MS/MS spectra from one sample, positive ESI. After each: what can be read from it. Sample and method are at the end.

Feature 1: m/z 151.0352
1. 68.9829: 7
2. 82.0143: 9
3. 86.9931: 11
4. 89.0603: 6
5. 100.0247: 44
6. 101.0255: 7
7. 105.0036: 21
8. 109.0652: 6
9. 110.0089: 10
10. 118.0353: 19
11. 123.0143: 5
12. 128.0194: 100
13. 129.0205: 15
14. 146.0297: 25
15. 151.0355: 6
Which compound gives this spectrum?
Probably not a sample metabolite as such: magnesium adduct ion, MgC5H7N2O2+. Estimated probability 0.79. It comes off at 2294 s.

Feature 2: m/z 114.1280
1. 53.0031: 24
2. 56.0504: 4 <C3H6N+>
3. 56.0584: 10
4. 59.0499: 22
5. 70.0659: 93 <C4H8N+>
6. 71.0863: 100 <C5H11+>
7. 72.0451: 23
8. 74.0970: 26 <C4H12N+>
9. 98.0967: 27 <C6H12N+>
Annotation?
Best ion formula, uncertain: C7H16N+. Estimated probability 0.67. It comes off at 2294 s.

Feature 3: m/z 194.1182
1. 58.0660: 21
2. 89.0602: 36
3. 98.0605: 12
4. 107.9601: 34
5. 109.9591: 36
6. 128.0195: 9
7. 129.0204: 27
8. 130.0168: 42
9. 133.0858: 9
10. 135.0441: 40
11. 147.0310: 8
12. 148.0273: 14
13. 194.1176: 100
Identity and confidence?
Ion C11H16NO2+, likely [M+H]+ of C11H15NO2; structure open. It comes off at 2295 s.

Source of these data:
Source given for the study: Water
Study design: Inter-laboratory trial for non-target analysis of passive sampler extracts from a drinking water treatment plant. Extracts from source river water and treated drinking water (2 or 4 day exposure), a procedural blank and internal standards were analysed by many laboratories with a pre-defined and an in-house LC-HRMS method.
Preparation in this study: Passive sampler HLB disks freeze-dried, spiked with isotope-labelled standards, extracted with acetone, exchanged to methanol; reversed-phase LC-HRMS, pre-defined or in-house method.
Material: drinking water passive sampler extract
Method: in-house method, reversed-phase LC-HRMS
MassIVE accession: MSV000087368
